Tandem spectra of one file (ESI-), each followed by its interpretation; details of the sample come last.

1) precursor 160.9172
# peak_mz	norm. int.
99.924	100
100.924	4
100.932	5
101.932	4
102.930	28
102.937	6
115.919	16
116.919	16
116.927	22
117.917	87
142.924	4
Likely inorganic or metal-containing ion. (p = 0.80) The spectrum may be mixed. Retention 1136 s. CE 21.5.

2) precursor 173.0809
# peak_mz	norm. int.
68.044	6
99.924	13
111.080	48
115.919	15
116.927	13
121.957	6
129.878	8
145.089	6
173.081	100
Likely inorganic or metal-containing ion. This scan alone may not settle the call. (p = 0.78). Retention 1136 s. CE 21.5.

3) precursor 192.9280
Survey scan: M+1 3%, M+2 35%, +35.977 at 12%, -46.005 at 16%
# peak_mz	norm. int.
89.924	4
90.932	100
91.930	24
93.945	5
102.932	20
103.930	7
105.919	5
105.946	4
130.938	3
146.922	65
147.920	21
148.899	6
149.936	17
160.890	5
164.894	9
Likely inorganic or metal-containing ion. (p = 0.80). Retention 1137 s. CE 21.5.

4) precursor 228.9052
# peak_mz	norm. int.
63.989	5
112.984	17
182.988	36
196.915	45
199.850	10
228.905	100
Likely inorganic or metal-containing ion. (p = 0.80). Retention 1137 s. CE 21.5.

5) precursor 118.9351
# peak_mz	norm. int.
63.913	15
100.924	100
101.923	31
Likely inorganic or metal-containing ion. (p = 0.80) The spectrum may be mixed. Retention 1138 s. CE 21.5.

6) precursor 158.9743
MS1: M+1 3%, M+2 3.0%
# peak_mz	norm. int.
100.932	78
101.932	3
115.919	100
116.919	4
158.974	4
Likely inorganic or metal-containing ion. (p = 0.80). Retention 1138 s. CE 21.5.

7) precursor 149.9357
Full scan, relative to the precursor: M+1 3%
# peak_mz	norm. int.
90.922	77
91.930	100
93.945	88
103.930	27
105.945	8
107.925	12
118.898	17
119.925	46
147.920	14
Likely inorganic or metal-containing ion. (p = 0.80). Retention 1138 s. CE 21.5.

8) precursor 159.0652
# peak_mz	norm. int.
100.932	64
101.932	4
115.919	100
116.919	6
Likely inorganic or metal-containing ion. (p = 0.80) The spectrum may be mixed. Retention 1139 s. CE 21.5.

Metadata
Species: Solanum lycopersicum
Acquired on: Thermo Q Exactive Plus Orbitrap
Method: C30 reversed phase, negative mode
Treatment: hypoxia (48 h waterlogging)
Material: roots
Extract: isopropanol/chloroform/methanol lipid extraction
Strain: Moneymaker
This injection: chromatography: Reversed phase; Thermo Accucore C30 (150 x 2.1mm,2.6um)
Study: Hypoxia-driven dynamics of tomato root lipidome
